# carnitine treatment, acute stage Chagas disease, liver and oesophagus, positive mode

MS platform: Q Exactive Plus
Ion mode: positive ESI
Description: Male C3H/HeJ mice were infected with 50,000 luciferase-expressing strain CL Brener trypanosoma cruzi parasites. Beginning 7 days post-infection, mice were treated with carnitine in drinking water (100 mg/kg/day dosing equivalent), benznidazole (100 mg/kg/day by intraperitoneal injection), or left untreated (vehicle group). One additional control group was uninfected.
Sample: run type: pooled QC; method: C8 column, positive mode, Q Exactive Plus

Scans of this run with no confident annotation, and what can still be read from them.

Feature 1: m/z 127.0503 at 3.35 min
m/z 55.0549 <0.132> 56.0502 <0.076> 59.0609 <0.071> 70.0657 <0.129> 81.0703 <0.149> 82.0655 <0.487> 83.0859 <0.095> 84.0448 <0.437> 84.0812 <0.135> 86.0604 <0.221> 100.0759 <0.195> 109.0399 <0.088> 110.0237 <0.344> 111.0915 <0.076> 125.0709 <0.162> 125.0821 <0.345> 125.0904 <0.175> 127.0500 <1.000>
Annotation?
Likely formula C5H6N2O2 ([M+H]+, ion C5H7N2O2+).

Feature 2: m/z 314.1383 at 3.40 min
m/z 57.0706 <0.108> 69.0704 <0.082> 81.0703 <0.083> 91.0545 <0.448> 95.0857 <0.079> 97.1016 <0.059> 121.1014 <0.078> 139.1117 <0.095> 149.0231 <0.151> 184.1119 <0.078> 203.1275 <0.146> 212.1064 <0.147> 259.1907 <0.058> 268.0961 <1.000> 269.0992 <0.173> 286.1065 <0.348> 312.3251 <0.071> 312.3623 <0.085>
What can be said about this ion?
Tentatively Coumarin 314, CCOC(=O)c1cc2cc3c4c(c2oc1=O)CCCN4CCC3 (C18H19NO4, [M+H]+). Class: Coumarins and derivatives. Confidence 0.59.
Annotated peaks: 57.0706 C4H9+; 69.0704 C5H9+; 81.0703 C6H9+; 91.0545 C7H7+; 95.0857 C7H11+; 97.1016 C7H13+; 121.1014 C9H13+ (loss of C9H7NO4); 139.1117 C9H15O+ (loss of C9H5NO3); 149.0231 C8H5O3+ (loss of C10H15NO); 184.1119 C13H14N+ (loss of C5H6O4); 212.1064 C14H14NO+ (loss of C4H6O3); 268.0961 C16H14NO3+ (loss of C2H6O); 286.1065 C16H16NO4+ (loss of C2H4)
Structure candidates for C18H19NO4 [M+H]+, most likely first: Coumarin 314, CCOC(=O)c1cc2cc3c4c(c2oc1=O)CCCN4CCC3, p=59%; something else, p=41%

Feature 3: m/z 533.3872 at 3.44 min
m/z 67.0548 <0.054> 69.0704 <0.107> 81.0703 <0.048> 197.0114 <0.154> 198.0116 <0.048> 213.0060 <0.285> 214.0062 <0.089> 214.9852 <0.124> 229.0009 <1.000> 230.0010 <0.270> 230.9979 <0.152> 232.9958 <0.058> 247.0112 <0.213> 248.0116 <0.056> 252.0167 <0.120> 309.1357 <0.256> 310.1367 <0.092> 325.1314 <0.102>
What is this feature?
By mass alone: 69.0704 C5H9+, 67.0548 C5H7+.

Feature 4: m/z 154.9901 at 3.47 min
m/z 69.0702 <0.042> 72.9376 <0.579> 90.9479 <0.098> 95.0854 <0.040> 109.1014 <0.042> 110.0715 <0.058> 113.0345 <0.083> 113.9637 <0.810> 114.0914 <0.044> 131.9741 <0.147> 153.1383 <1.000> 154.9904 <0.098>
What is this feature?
No annotation.

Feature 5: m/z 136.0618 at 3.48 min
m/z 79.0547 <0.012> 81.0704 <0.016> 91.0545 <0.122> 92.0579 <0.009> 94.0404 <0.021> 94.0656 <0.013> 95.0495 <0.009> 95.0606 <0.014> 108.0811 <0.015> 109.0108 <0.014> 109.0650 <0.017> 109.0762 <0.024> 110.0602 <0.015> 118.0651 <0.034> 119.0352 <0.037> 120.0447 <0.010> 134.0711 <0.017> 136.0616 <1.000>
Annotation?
Ion formula probably C5H6N5+.

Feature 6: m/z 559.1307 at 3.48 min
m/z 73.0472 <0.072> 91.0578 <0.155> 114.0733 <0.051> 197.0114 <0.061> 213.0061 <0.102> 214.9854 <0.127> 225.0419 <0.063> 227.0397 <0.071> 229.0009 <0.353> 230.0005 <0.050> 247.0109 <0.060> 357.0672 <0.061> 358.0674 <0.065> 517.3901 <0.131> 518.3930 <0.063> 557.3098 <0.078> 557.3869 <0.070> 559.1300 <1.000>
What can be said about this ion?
No annotation.

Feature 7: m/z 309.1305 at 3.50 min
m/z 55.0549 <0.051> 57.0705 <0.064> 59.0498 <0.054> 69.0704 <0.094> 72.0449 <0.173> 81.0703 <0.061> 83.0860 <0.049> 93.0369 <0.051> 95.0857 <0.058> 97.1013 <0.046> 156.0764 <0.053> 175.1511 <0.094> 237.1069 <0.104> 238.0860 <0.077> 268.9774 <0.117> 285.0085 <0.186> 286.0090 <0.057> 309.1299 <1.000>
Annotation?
Ion formula probably C11H21N2O8+. The call may need more than this one scan.

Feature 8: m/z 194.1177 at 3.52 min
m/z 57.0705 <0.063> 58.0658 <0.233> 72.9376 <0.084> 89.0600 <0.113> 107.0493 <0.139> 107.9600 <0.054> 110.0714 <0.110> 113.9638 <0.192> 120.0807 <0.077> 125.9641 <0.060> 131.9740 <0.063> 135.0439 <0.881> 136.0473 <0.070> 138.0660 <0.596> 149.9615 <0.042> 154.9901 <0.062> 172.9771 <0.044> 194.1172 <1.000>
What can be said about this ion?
Likely formula C11H15NO2 ([M+H]+, ion C11H16NO2+). Confidence 0.82.
Annotated peaks: 57.0705 C4H9+ (loss of C7H7NO2); 58.0658 C3H8N+ (loss of C8H8O2); 107.0493 C7H7O+ (loss of C4H9NO); 120.0807 C8H10N+ (loss of C3H6O2); 135.0439 C8H7O2+ (loss of C3H9N); 194.1172 C11H16NO2+ precursor

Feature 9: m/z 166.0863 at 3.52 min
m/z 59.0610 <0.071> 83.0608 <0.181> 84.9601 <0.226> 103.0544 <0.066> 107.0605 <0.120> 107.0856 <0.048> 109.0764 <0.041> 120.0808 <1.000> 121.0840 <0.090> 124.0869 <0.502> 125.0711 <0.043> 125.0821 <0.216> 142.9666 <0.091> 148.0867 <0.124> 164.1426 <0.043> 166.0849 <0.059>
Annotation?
[M+H]+ of C9H11NO2, probably Phenylalanine, NC(Cc1ccccc1)C(=O)O.

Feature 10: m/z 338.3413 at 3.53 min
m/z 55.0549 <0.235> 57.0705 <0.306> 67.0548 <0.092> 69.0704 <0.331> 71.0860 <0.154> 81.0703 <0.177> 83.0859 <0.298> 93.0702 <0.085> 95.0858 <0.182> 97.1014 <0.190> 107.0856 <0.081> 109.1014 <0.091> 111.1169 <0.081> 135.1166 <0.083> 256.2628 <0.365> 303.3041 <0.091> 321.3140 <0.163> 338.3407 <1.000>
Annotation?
Likely formula C22H43NO ([M+H]+, ion C22H44NO+). Confidence 0.77.
Annotated peaks: 55.0549 C4H7+; 57.0705 C4H9+; 67.0548 C5H7+; 69.0704 C5H9+; 71.0860 C5H11+; 81.0703 C6H9+; 83.0859 C6H11+; 93.0702 C7H9+; 95.0858 C7H11+; 97.1014 C7H13+; 107.0856 C8H11+; 109.1014 C8H13+; 111.1169 C8H15+; 135.1166 C10H15+; 256.2628 C16H34NO+ (loss of C6H10); 303.3041 C22H39+ (loss of H2O + NH3); 321.3140 C22H41O+ (loss of NH3); 338.3407 C22H44NO+ precursor

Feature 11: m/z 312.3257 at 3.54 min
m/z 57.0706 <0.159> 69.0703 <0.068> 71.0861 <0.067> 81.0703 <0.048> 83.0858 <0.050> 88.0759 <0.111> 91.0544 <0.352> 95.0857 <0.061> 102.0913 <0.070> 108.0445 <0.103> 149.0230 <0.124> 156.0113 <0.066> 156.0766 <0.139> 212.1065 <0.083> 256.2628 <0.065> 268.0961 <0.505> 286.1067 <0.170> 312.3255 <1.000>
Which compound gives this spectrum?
Composition C20H42NO+; not identified further. A better scan would help confirm this.

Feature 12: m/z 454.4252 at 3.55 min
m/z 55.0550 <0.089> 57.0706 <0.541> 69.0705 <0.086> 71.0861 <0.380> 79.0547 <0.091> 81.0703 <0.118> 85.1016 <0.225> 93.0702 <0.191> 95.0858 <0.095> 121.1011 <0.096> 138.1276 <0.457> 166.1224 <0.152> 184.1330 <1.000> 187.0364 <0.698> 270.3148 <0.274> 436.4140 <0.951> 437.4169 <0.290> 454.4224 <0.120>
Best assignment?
Likely 10-(octadecylamino)-10-oxodecanoic acid, CCCCCCCCCCCCCCCCCCNC(=O)CCCCCCCCC(=O)O or a close isomer (C28H55NO3, [M+H]+). Class: Fatty Acyls. Confidence 0.72.
Annotated peaks: 55.0550 C4H7+; 57.0706 C4H9+; 69.0705 C5H9+; 71.0861 C5H11+; 79.0547 C6H7+; 81.0703 C6H9+; 85.1016 C6H13+; 93.0702 C7H9+; 95.0858 C7H11+; 121.1011 C9H13+; 138.1276 C9H16N+; 166.1224 C10H16NO+; 184.1330 C10H18NO2+; 270.3148 C18H40N+ (loss of C10H16O3); 436.4140 C28H54NO2+ (loss of H2O); 454.4224 C28H56NO3+ precursor
Structure candidates for C28H55NO3 [M+H]+, most likely first: 10-(octadecylamino)-10-oxodecanoic acid, CCCCCCCCCCCCCCCCCCNC(=O)CCCCCCCCC(=O)O, p=72%; something else, p=28%

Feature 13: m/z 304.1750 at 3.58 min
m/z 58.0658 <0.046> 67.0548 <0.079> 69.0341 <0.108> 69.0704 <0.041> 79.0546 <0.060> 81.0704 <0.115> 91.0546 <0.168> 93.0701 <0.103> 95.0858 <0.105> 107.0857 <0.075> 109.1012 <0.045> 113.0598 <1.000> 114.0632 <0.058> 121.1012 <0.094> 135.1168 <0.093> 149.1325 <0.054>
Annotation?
Tentatively C=C(C)C(=O)OCCOCCOCCOC(=O)C(=C)C or a related isomer (C14H22O6, [M+NH4]+). Confidence 0.52.
Annotated peaks: 67.0548 C5H7+; 69.0341 C4H5O+; 69.0704 C5H9+; 79.0546 C6H7+; 81.0704 C6H9+; 91.0546 C7H7+; 93.0701 C7H9+; 95.0858 C7H11+; 107.0857 C8H11+ (loss of C6H15NO6); 109.1012 C8H13+ (loss of C6H13NO6); 113.0598 C6H9O2+ (loss of C8H17NO4); 121.1012 C9H13+ (loss of C5H13NO6); 135.1168 C10H15+ (loss of C4H11NO6); 149.1325 C11H17+ (loss of C3H9NO6)
Structure candidates for C14H22O6 [M+NH4]+, most likely first: C=C(C)C(=O)OCCOCCOCCOC(=O)C(=C)C, p=40%; something else, p=60%

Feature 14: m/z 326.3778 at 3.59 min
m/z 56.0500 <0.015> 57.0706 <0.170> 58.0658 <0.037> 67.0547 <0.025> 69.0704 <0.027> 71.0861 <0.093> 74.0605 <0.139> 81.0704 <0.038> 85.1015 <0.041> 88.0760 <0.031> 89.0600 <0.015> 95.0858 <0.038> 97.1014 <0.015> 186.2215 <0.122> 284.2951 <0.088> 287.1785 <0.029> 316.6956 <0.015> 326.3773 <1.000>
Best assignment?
Likely Didecyl-dimethylammonium, CCCCCCCCCC[N+](C)(C)CCCCCCCCCC or a close isomer (C22H48N, [M]+). Class: Organonitrogen compounds. Confidence 0.75.
Annotated peaks: 57.0706 C4H9+; 58.0658 C3H8N+; 69.0704 C5H9+; 71.0861 C5H11+; 85.1015 C6H13+; 97.1014 C7H13+; 186.2215 C12H28N+ (loss of C10H20); 326.3773 C22H48N+ precursor
Structure candidates for C22H48N [M]+, most likely first: Didecyl-dimethylammonium, CCCCCCCCCC[N+](C)(C)CCCCCCCCCC, p=75%; something else, p=25%

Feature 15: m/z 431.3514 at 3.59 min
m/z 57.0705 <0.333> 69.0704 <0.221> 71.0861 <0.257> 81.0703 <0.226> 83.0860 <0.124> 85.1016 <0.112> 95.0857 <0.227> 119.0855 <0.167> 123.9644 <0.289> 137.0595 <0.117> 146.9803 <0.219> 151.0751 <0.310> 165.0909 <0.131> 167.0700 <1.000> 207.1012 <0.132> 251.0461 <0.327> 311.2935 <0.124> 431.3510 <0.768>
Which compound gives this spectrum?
Ion formula probably C28H47O3+. Confidence 0.78.
Annotated peaks: 57.0705 C4H9+; 69.0704 C5H9+; 71.0861 C5H11+; 81.0703 C6H9+; 83.0860 C6H11+; 85.1016 C6H13+; 95.0857 C7H11+; 119.0855 C9H11+; 137.0595 C8H9O2+; 151.0751 C9H11O2+; 165.0909 C10H13O2+; 167.0700 C9H11O3+; 207.1012 C12H15O3+; 311.2935 C20H39O2+ (loss of C8H8O); 431.3510 C28H47O3+ precursor
Structure candidates for C28H46O3 [M+H]+, most likely first: CC(=CCC1=C(O)C(C)=C(C)C(=O)C1=O)CCCC(C)CCCC(C)CCCC(C)C, p=9%; CC1=C(C)C2=C(CCC(C)(CCCC(C)CCCC(C)CCCC(C)C)O2)C(=O)C1=O, p=7%; COC1=C(CC=C(C)CCCC(C)CCCC(C)CCCC(C)C)C(=O)C(C)=CC1=O, p=4%; Cc1c(O)cc2c(c1C)OC(C)(CCCC(C)CCCC(C)CCCC(C)C)CC2=O, p=3%; something else, p=77%

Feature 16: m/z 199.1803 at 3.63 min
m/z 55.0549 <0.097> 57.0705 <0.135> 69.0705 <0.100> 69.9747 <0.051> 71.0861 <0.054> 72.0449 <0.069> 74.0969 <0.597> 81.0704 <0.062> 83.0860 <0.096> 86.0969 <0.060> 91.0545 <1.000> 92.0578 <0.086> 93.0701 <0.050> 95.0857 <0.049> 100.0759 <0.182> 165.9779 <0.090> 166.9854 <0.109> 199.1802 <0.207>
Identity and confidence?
Ion formula probably C11H23N2O+. The call may need more than this one scan. Confidence 0.81.
Annotated peaks: 55.0549 C4H7+ (loss of C7H16N2O); 57.0705 C4H9+ (loss of C7H14N2O); 69.0705 C5H9+ (loss of C6H14N2O); 71.0861 C5H11+ (loss of C6H12N2O); 72.0449 C3H6NO+ (loss of C8H17N); 74.0969 C4H12N+ (loss of C7H11NO); 81.0704 C6H9+ (loss of C5H14N2O); 83.0860 C6H11+ (loss of C5H12N2O); 86.0969 C5H12N+ (loss of C6H11NO); 91.0545 C7H7+ (loss of C4H16N2O); 93.0701 C7H9+ (loss of C4H14N2O); 95.0857 C7H11+ (loss of C4H12N2O); 100.0759 C5H10NO+ (loss of C6H13N); 199.1802 C11H23N2O+ precursor
Structure candidates for C11H22N2O [M+H]+, most likely first: 3-cyclohexyl-1,1-diethylurea, CCN(CC)C(=O)NC1CCCCC1, p=23%; something else, p=77%

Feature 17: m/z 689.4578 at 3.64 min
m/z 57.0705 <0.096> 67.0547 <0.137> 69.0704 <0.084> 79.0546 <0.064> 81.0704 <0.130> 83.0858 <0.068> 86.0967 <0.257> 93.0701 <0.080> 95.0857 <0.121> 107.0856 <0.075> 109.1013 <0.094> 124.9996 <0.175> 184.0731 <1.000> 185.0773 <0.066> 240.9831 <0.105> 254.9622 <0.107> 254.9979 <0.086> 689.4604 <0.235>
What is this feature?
By mass alone: 109.1013 C8H13+, 107.0856 C8H11+, 95.0857 C7H11+, 93.0701 C7H9+, 86.0967 C5H12N+, 83.0858 C6H11+, 81.0704 C6H9+, 79.0546 C6H7+, 69.0704 C5H9+, 67.0547 C5H7+, 57.0705 C4H9+.

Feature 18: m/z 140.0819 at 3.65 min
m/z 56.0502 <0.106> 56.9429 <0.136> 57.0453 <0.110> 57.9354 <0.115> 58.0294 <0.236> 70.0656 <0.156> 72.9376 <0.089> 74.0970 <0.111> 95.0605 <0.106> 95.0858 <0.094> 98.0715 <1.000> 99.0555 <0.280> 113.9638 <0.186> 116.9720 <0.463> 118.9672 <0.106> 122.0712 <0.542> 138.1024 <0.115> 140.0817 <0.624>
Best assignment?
Likely formula C6H9N3O ([M+H]+, ion C6H10N3O+). Confidence 0.83.
Annotated peaks: 56.0502 C3H6N+ (loss of C3H4N2O); 57.0453 C2H5N2+ (loss of C4H5NO); 58.0294 C2H4NO+ (loss of C4H6N2); 70.0656 C4H8N+ (loss of C2H2N2O); 95.0605 C5H7N2+ (loss of CH3NO); 98.0715 C4H8N3+ (loss of C2H2O); 99.0555 C4H7N2O+ (loss of C2H3N); 122.0712 C6H8N3+ (loss of H2O); 140.0817 C6H10N3O+ precursor

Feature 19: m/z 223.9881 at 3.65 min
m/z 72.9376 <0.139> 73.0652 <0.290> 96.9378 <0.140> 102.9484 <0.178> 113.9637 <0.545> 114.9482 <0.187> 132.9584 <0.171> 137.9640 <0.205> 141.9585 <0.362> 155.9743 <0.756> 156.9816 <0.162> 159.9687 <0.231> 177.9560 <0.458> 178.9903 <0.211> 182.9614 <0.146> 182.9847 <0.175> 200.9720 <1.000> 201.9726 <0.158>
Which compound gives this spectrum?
Likely inorganic or metal-containing ion. Confidence 0.80.

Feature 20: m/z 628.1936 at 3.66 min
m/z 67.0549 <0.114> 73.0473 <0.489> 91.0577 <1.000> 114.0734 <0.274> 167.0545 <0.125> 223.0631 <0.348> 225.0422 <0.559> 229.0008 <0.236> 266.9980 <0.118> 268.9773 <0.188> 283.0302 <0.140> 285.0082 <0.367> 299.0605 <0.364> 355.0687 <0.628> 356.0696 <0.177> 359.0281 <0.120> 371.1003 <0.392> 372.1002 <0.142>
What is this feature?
Likely siloxane background ion. Confidence 0.95.

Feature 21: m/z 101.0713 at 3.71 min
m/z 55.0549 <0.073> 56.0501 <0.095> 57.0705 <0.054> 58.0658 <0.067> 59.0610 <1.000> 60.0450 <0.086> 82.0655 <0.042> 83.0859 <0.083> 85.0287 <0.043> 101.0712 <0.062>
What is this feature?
Likely formula C4H8N2O ([M+H]+, ion C4H9N2O+). Confidence 0.80.
Annotated peaks: 56.0501 C3H6N+ (loss of CH3NO); 58.0658 C3H8N+ (loss of HNCO); 59.0610 C2H7N2+ (loss of C2H2O); 60.0450 C2H6NO+ (loss of C2H3N); 101.0712 C4H9N2O+ precursor

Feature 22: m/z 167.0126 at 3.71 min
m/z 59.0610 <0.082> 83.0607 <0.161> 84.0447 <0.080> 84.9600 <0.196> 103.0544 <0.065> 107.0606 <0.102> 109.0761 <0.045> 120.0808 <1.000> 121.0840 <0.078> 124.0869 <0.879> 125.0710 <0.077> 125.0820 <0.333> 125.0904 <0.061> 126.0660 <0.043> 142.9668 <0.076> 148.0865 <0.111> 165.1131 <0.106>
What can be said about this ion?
By mass alone: 59.0610 C2H7N2+.

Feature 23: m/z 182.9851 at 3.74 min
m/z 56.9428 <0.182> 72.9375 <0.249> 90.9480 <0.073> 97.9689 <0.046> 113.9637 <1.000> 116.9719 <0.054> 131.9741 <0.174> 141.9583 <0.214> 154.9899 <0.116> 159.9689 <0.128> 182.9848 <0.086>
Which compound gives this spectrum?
Likely inorganic or metal-containing ion. Confidence 0.80.

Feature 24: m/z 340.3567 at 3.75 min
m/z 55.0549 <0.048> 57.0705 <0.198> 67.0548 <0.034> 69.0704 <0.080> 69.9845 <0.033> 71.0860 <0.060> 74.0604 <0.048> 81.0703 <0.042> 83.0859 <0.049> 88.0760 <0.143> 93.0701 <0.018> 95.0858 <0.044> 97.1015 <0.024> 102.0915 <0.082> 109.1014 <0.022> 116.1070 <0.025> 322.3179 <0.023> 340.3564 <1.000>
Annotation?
Tentatively Docosanamide, CCCCCCCCCCCCCCCCCCCCCC(N)=O or a related isomer (C22H45NO, [M+H]+). Class: Fatty Acyls. Confidence 0.61.
Annotated peaks: 55.0549 C4H7+; 57.0705 C4H9+; 67.0548 C5H7+; 69.0704 C5H9+; 71.0860 C5H11+; 74.0604 C3H8NO+; 81.0703 C6H9+; 83.0859 C6H11+; 88.0760 C4H10NO+; 93.0701 C7H9+; 95.0858 C7H11+; 97.1015 C7H13+; 102.0915 C5H12NO+; 109.1014 C8H13+; 116.1070 C6H14NO+; 340.3564 C22H46NO+ precursor
Structure candidates for C22H45NO [M+H]+, most likely first: Docosanamide, CCCCCCCCCCCCCCCCCCCCCC(N)=O, p=61%; something else, p=39%

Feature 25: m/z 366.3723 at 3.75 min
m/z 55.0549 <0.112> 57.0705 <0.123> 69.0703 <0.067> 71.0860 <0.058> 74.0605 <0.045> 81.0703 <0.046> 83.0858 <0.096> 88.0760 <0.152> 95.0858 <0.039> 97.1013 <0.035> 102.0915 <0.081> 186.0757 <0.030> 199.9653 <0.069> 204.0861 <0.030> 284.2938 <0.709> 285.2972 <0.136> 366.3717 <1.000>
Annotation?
Tentatively N-cyclohexyloctadecanamide, CCCCCCCCCCCCCCCCCC(=O)NC1CCCCC1 or a related isomer (C24H47NO, [M+H]+). Confidence 0.67.
Annotated peaks: 55.0549 C4H7+; 57.0705 C4H9+; 69.0703 C5H9+; 71.0860 C5H11+; 74.0605 C3H8NO+; 81.0703 C6H9+; 83.0858 C6H11+; 88.0760 C4H10NO+; 95.0858 C7H11+; 97.1013 C7H13+; 102.0915 C5H12NO+; 284.2938 C18H38NO+ (loss of C6H10); 366.3717 C24H48NO+ precursor
Structure candidates for C24H47NO [M+H]+, most likely first: N-cyclohexyloctadecanamide, CCCCCCCCCCCCCCCCCC(=O)NC1CCCCC1, p=67%; something else, p=33%
